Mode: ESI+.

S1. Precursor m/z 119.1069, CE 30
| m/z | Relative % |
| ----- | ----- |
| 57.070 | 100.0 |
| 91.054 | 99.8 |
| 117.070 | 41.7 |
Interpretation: Likely formula C6H14O2 ([M+H]+, ion C6H15O2+). tR 143 s.

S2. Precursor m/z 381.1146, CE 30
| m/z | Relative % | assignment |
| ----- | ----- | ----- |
| 110.024 | 7.5 | C5H4NO2+ |
| 164.070 | 7.0 | C9H10NO2+ |
| 170.045 | 24.2 | C7H8NO4+ |
| 179.034 | 4.6 | C9H7O4+ |
| 194.045 | 10.2 | C9H8NO4+ (C4H13NO7 lost) |
| 208.061 | 12.7 | C10H10NO4+ (C3H11NO7 lost) |
| 210.040 | 6.5 |  |
| 254.066 | 36.7 | C11H12NO6+ (C2H9NO5 lost) |
| 268.044 | 4.6 |  |
| 270.061 | 16.8 | C11H12NO7+ (C2H9NO4 lost) |
| 282.061 | 5.8 | C12H12NO7+ (CH9NO4 lost) |
| 310.057 | 6.8 | C13H12NO8+ (H9NO3 lost) |
| 328.067 | 100.0 | C13H14NO9+ (2 H2O + NH3 lost) |
| 346.077 | 86.9 | C13H16NO10+ (H2O + NH3 lost) |
Interpretation: Likely formula C13H17NO11 ([M+NH4]+, ion C13H21N2O11+). Estimated probability 0.81. tR 143 s.

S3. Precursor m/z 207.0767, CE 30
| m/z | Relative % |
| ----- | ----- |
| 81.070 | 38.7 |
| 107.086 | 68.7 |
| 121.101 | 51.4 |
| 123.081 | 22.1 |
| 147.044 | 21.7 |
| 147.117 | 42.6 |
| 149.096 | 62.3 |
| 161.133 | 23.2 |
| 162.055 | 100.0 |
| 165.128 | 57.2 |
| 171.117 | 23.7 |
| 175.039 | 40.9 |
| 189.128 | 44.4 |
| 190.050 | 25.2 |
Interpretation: Best ion formula, uncertain: C10H11N2O3+. The spectrum may be mixed. tR 149 s.

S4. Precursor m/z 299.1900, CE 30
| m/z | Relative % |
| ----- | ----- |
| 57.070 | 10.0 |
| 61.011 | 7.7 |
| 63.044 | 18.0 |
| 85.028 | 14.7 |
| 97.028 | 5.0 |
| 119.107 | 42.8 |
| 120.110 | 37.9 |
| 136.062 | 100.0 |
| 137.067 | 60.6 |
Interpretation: The ion is C12H28NO7+. What was isolated is the M+1 isotope of that ion. tR 142 s.

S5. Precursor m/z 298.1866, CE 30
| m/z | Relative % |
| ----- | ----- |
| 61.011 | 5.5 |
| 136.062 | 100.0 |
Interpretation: The ion is C12H28NO7+. A better scan would help confirm this. The spectrum may be mixed. tR 146 s.

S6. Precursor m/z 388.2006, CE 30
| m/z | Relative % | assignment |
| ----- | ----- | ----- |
| 69.070 | 73.6 | C5H9+ |
| 85.029 | 9.3 | C4H5O2+ |
| 111.117 | 100.0 | C8H15+ |
| 191.110 | 37.2 | C9H19O2S+ (C6H15NO6 lost) |
| 209.121 | 43.8 | C9H21O3S+ (C6H13NO5 lost) |
Interpretation: Likely formula C15H30O8S ([M+NH4]+, ion C15H34NO8S+). Estimated probability 0.86. tR 141 s.

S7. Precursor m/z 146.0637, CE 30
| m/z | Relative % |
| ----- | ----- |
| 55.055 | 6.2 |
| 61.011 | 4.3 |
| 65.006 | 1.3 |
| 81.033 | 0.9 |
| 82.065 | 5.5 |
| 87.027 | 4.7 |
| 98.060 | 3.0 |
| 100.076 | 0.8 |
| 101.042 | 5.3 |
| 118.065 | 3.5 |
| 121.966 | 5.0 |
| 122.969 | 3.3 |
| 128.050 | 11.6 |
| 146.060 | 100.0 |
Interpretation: Neutral losses: CH3NO to 101.042, CH4S to 98.060. Small ions: 100.076 C5H10NO+, 98.060 C5H8NO+, 82.065 C5H8N+, 55.055 C4H7+. tR 140 s.

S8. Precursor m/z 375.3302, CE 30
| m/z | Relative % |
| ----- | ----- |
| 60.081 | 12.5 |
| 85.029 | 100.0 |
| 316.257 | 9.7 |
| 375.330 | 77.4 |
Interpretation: Small ions: 85.029 C4H5O2+, 60.081 C3H10N+. tR 141 s.

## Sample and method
Sample origin: Arabidopsis thaliana
MS platform: Thermo Q Exactive HF hybrid Orbitrap
Sample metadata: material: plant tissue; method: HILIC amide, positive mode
Study: Arabidopsis Nit1 knockout metabolomics
Repository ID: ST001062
